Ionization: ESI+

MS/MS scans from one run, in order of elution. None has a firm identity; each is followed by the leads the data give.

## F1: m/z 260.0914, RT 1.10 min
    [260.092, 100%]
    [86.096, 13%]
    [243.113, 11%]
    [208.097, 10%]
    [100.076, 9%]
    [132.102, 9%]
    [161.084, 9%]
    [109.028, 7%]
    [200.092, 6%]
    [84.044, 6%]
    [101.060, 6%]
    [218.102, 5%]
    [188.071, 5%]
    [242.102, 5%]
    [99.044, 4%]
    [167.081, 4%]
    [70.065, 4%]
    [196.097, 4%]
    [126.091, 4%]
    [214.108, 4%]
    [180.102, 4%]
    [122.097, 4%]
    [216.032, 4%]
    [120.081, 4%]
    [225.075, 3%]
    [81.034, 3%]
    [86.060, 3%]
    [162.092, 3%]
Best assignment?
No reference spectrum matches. No formula scored well. Fragments with one fitting formula: 167.081 C8H11N2O2+, 132.102 C6H14NO2+, 126.091 C7H12NO+, 122.097 C8H12N+, 120.081 C8H10N+, 109.028 C6H5O2+, 101.060 C5H9O2+, 99.044 C5H7O2+, 86.096 C5H12N+, 86.060 C4H8NO+, 84.044 C4H6NO+, 81.034 C5H5O+, 70.065 C4H8N+. Possible markers: 120.081 (phenylalanine immonium), 86.096 (leucine or isoleucine immonium), 84.044 (glutamate or glutamine fragment).

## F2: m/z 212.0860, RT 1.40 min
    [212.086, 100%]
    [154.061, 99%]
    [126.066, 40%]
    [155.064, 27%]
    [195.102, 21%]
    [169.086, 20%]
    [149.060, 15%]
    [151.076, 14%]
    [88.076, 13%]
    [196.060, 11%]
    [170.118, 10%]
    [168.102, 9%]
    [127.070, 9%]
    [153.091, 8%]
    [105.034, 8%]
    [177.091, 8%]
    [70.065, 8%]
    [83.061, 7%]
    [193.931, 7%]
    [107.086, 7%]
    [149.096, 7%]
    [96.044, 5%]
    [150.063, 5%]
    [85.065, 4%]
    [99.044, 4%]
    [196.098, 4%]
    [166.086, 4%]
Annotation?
Likely formula C8H10N4O3 ([M+H]+, ion C8H11N4O3+). The selected precursor is its M+1 isotope peak.

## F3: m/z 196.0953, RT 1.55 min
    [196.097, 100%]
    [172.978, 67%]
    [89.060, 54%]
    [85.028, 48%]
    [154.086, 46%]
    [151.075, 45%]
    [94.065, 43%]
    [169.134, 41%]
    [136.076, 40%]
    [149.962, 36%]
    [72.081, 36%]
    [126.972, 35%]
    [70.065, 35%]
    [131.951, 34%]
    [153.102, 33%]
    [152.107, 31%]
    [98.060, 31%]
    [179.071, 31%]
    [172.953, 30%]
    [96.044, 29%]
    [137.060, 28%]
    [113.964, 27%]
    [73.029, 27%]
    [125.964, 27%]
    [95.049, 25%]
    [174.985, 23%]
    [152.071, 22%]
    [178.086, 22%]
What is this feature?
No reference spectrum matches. No formula scored well. Fragments with one fitting formula: 154.086 C8H12NO2+, 152.107 C9H14NO+, 152.071 C8H10NO2+, 137.060 C8H9O2+, 136.076 C8H10NO+, 98.060 C5H8NO+, 96.044 C5H6NO+, 95.049 C6H7O+, 94.065 C6H8N+, 89.060 C4H9O2+, 85.028 C4H5O2+, 73.029 C3H5O2+, 72.081 C4H10N+, 70.065 C4H8N+. Possible markers: 136.076 (tyrosine immonium), 89.060 (polyethylene glycol unit), 70.065 (proline immonium).

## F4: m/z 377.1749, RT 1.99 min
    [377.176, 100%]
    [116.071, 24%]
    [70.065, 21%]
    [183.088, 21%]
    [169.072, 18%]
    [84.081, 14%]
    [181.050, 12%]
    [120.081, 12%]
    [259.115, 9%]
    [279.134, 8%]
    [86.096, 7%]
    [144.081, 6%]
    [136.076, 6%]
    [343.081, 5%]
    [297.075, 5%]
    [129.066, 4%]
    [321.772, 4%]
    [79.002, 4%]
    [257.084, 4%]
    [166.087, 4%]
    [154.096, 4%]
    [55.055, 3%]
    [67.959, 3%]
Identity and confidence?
Tentative composition C15H26N3O8+. The selected precursor is its M+1 isotope peak.

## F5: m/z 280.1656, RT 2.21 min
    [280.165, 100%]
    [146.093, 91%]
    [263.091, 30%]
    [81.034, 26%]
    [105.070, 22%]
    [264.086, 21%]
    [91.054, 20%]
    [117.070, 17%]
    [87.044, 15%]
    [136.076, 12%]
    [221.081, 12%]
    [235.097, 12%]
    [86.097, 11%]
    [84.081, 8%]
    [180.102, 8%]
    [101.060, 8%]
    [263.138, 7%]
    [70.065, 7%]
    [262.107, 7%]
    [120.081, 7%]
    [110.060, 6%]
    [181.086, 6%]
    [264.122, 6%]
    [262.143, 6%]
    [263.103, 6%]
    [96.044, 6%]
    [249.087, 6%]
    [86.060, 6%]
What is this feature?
Tentative composition C14H22N3O3+.
Annotated peaks: 70.065: C4H8N+; 81.034: C5H5O+; 84.081: C5H10N+; 86.060: C4H8NO+; 86.097: C5H12N+; 87.044: C4H7O2+; 91.054: C7H7+; 96.044: C5H6NO+; 101.060: C5H9O2+; 105.070: C8H9+; 110.060: C6H8NO+; 117.070: C9H9+; 120.081: C8H10N+; 136.076: C8H10NO+; 146.093: C5H12N3O2+; 180.102: C10H14NO2+; 181.086: C10H13O3+; 263.138: C14H19N2O3+; 280.165: precursor

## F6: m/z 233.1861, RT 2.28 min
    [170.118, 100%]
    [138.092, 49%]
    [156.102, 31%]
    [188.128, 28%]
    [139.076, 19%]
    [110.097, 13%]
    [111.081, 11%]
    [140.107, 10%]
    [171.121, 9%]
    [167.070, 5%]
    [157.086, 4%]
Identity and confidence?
Likely formula C11H21NO3 ([M+NH4]+, ion C11H25N2O3+).
Annotated peaks: 110.097: C7H12N+; 111.081: C7H11O+; 138.092: C8H12NO+; 140.107: C8H14NO+; 156.102: C8H14NO2+; 170.118: C9H16NO2+; 188.128: C9H18NO3+

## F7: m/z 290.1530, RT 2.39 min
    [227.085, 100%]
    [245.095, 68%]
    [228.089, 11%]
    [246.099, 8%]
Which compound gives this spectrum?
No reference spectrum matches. Candidate ion formulas, none certain: C12H24N3O3S+, score 0.85. The first would be C12H23N3O3S as [M+H]+. Under C12H24N3O3S+: fragments: 245.095 C10H17N2O3S+, 227.085 C10H15N2O2S+. Neutral losses: C2H7N to 245.095.

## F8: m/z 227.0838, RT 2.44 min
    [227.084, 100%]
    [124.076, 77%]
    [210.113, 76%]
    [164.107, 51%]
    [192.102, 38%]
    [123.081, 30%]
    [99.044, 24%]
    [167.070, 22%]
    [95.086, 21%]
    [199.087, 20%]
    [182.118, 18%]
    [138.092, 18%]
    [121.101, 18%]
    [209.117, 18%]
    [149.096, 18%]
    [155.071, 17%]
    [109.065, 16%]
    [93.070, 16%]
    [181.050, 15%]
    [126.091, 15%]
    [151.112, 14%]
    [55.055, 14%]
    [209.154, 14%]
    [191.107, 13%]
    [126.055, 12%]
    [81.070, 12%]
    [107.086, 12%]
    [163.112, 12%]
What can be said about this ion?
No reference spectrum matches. No formula scored well. Neutral losses: HCl to 191.107. Fragments with one fitting formula: 164.107 C10H14NO+, 163.112 C11H15O+, 151.112 C10H15O+, 149.096 C10H13O+, 138.092 C8H12NO+, 126.091 C7H12NO+, 126.055 C6H8NO2+, 124.076 C7H10NO+, 123.081 C8H11O+, 121.101 C9H13+, 109.065 C7H9O+, 107.086 C8H11+, 99.044 C5H7O2+, 95.086 C7H11+, 93.070 C7H9+, 81.070 C6H9+, 55.055 C4H7+.

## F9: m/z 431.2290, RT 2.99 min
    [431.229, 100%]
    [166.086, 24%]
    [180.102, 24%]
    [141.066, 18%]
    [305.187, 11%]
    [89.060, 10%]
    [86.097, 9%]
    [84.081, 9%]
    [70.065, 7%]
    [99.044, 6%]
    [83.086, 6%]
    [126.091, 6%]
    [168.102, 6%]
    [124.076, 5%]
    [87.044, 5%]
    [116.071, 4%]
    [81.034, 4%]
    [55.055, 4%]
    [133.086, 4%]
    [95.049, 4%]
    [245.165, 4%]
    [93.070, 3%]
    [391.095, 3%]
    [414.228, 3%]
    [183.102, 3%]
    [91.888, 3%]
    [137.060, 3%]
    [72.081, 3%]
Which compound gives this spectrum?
Tentative composition C22H31N4O5+.
Annotated peaks: 55.055: C4H7+; 70.065: C4H8N+; 72.081: C4H10N+; 81.034: C5H5O+; 83.086: C6H11+; 84.081: C5H10N+; 86.097: C5H12N+; 87.044: C4H7O2+; 93.070: C7H9+; 95.049: C6H7O+; 99.044: C5H7O2+; 116.071: C5H10NO2+; 124.076: C7H10NO+; 126.091: C7H12NO+; 137.060: C8H9O2+; 141.066: C6H9N2O2+; 166.086: C9H12NO2+; 168.102: C9H14NO2+; 180.102: C10H14NO2+; 183.102: C10H15O3+; 245.165: C15H21N2O+; 305.187: C17H25N2O3+; 431.229: precursor

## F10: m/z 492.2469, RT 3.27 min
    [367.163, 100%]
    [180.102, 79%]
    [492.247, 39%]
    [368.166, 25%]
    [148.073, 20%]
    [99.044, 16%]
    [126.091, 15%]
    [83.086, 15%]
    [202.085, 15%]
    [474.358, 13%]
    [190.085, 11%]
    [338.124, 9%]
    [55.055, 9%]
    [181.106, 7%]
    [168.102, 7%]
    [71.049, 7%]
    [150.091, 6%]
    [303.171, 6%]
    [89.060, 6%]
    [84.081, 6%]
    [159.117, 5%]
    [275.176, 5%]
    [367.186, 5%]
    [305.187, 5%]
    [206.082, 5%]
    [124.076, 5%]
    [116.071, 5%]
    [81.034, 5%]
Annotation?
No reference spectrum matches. No formula scored well. Fragments with one fitting formula: 168.102 C9H14NO2+, 159.117 C12H15+, 150.091 C9H12NO+, 126.091 C7H12NO+, 99.044 C5H7O2+, 89.060 C4H9O2+, 84.081 C5H10N+, 83.086 C6H11+, 71.049 C4H7O+, 55.055 C4H7+.

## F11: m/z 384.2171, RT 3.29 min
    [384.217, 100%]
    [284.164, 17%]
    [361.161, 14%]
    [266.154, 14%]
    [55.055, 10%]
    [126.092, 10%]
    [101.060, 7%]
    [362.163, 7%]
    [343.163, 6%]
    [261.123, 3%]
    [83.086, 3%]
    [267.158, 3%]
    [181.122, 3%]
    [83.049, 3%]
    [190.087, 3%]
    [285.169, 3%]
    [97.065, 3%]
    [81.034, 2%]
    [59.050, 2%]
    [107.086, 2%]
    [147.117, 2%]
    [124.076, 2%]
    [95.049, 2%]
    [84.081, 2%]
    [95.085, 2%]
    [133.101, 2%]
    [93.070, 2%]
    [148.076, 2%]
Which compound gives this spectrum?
Tentatively CC(CC(Cc1ccc(-c2ccccc2)cc1)NC(=O)OC(C)(C)C)C(=O)O (C23H29NO4, [M+H]+).
Chance of each structure for C23H29NO4 [M+H]+: CC(CC(Cc1ccc(-c2ccccc2)cc1)NC(=O)OC(C)(C)C)C(=O)O: 52%; other: 48%
Annotated peaks: 55.055: C4H7+; 59.050: C3H7O+; 81.034: C5H5O+; 83.049: C5H7O+; 83.086: C6H11+; 84.081: C5H10N+; 93.070: C7H9+; 95.049: C6H7O+; 95.085: C7H11+; 97.065: C6H9O+; 101.060: C5H9O2+; 107.086: C8H11+; 124.076: C7H10NO+; 126.092: C7H12NO+; 133.101: C10H13+; 147.117: C11H15+; 148.076: C9H10NO+; 181.122: C11H17O2+; 190.087: C11H12NO2+; 266.154: C18H20NO+; 284.164: C18H22NO2+; 384.217: precursor

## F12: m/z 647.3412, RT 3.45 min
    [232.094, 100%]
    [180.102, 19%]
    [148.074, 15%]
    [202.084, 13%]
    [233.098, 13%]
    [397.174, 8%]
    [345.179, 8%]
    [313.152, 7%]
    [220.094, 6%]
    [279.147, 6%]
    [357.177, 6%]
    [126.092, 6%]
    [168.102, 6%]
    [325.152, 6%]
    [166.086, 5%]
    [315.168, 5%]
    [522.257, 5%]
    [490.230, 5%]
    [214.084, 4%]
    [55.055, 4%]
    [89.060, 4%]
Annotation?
Likely formula C34H48N4O7 ([M+Na]+, ion C34H48N4NaO7+). Another ion of the same compound would help confirm this.
Annotated peaks: 55.055: C4H7+; 126.092: C7H12NO+; 148.074: C7H11NNaO+; 166.086: C9H12NO2+; 168.102: C9H14NO2+; 180.102: C10H14NO2+; 202.084: C10H13NNaO2+; 214.084: C11H13NNaO2+; 220.094: C10H15NNaO3+; 232.094: C11H15NNaO3+; 279.147: C16H20N2NaO+; 313.152: C16H22N2NaO3+; 325.152: C17H22N2NaO3+; 345.179: C17H26N2NaO4+; 357.177: C15H25N4O6+; 397.174: C20H26N2NaO5+; 490.230: C26H33N3NaO5+; 522.257: C27H37N3NaO6+

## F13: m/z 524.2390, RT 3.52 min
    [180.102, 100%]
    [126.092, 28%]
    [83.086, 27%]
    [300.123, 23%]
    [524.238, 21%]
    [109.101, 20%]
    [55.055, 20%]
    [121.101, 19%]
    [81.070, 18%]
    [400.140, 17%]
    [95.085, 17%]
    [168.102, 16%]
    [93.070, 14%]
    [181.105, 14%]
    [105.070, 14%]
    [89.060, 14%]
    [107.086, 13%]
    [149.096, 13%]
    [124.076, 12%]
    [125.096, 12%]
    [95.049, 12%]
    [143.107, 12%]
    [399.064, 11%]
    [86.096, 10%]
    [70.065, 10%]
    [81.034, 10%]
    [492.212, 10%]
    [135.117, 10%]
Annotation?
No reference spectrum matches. Candidate ion formulas, none certain: C28H34N3O7+, score 0.43. Fragments with one fitting formula: 149.096 C10H13O+, 143.107 C8H15O2+, 135.117 C10H15+, 126.092 C7H12NO+, 125.096 C8H13O+, 124.076 C7H10NO+, 121.101 C9H13+, 109.101 C8H13+, 107.086 C8H11+, 105.070 C8H9+, 95.085 C7H11+, 95.049 C6H7O+, 93.070 C7H9+, 89.060 C4H9O2+, 86.096 C5H12N+, 83.086 C6H11+, 81.070 C6H9+, 81.034 C5H5O+, 70.065 C4H8N+, 55.055 C4H7+.

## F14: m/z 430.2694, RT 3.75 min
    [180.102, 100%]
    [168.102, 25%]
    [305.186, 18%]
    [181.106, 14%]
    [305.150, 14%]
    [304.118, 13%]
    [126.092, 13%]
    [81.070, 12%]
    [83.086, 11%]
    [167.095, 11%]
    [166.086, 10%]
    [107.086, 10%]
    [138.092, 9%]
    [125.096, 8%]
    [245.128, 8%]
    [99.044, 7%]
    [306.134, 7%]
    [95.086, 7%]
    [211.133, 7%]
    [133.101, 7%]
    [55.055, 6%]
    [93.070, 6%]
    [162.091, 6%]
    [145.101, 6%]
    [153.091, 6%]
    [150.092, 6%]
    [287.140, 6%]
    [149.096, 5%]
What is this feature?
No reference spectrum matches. Candidate ion formulas, none certain: C24H36N3O4+, score 0.08. Fragments with one fitting formula: 168.102 C9H14NO2+, 166.086 C9H12NO2+, 153.091 C9H13O2+, 150.092 C9H12NO+, 149.096 C10H13O+, 145.101 C11H13+, 138.092 C8H12NO+, 133.101 C10H13+, 126.092 C7H12NO+, 125.096 C8H13O+, 107.086 C8H11+, 99.044 C5H7O2+, 95.086 C7H11+, 93.070 C7H9+, 83.086 C6H11+, 81.070 C6H9+, 55.055 C4H7+.

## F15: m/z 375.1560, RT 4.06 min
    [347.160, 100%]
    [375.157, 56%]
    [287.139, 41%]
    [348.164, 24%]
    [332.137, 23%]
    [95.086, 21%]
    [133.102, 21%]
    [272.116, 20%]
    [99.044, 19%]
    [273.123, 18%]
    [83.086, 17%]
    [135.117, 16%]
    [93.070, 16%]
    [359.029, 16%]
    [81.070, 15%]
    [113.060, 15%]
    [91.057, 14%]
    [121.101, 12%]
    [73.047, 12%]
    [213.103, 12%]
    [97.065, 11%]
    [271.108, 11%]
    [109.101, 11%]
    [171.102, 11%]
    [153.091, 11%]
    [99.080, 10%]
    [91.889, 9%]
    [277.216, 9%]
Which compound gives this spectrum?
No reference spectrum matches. Candidate ion formulas, none certain: C19H23N2O6+, score 0.12. Neutral losses: CO to 347.160, C6H10O5 to 213.103. Fragments with one fitting formula: 171.102 C9H15O3+, 153.091 C9H13O2+, 135.117 C10H15+, 133.102 C10H13+, 121.101 C9H13+, 113.060 C6H9O2+, 109.101 C8H13+, 99.080 C6H11O+, 99.044 C5H7O2+, 97.065 C6H9O+, 95.086 C7H11+, 93.070 C7H9+, 83.086 C6H11+, 81.070 C6H9+.

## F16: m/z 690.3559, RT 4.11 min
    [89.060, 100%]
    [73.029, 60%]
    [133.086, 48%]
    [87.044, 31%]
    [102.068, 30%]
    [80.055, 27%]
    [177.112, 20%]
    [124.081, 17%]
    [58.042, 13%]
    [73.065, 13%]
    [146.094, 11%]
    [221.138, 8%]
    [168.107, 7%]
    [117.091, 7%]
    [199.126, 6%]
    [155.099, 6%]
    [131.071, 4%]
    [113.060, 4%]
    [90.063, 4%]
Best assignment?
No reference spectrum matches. No formula scored well. Fragments with one fitting formula: 133.086 C6H13O3+, 117.091 C6H13O2+, 89.060 C4H9O2+, 87.044 C4H7O2+, 73.065 C4H9O+, 73.029 C3H5O2+. Possible markers: 133.086 (polyethylene glycol unit), 89.060 (polyethylene glycol unit).

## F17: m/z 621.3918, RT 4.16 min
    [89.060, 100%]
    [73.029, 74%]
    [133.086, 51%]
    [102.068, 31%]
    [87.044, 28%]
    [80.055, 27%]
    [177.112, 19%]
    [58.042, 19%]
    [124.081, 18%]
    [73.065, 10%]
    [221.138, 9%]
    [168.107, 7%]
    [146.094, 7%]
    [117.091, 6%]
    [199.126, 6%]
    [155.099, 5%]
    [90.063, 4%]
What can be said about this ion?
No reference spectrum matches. No formula scored well. Fragments with one fitting formula: 133.086 C6H13O3+, 117.091 C6H13O2+, 89.060 C4H9O2+, 87.044 C4H7O2+, 73.065 C4H9O+, 73.029 C3H5O2+. Possible markers: 133.086 (polyethylene glycol unit), 89.060 (polyethylene glycol unit).

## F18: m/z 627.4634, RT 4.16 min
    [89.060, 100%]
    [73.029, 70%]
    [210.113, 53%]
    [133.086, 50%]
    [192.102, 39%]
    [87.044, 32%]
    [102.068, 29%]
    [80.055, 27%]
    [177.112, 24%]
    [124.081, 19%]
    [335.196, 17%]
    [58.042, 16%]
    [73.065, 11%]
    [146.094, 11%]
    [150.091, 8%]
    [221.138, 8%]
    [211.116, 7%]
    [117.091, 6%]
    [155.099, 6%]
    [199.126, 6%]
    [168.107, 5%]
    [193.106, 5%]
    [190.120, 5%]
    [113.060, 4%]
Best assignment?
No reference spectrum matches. No formula scored well. Fragments with one fitting formula: 150.091 C9H12NO+, 133.086 C6H13O3+, 117.091 C6H13O2+, 89.060 C4H9O2+, 87.044 C4H7O2+, 73.065 C4H9O+, 73.029 C3H5O2+. Possible markers: 133.086 (polyethylene glycol unit), 89.060 (polyethylene glycol unit).

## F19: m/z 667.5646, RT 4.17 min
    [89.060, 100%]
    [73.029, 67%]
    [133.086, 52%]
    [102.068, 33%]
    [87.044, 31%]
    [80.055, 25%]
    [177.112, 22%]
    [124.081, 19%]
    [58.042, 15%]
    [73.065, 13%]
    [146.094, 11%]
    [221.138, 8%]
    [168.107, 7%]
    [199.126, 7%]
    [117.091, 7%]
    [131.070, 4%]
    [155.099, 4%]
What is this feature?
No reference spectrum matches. No formula scored well. Fragments with one fitting formula: 133.086 C6H13O3+, 117.091 C6H13O2+, 89.060 C4H9O2+, 87.044 C4H7O2+, 73.065 C4H9O+, 73.029 C3H5O2+. Possible markers: 133.086 (polyethylene glycol unit), 89.060 (polyethylene glycol unit).
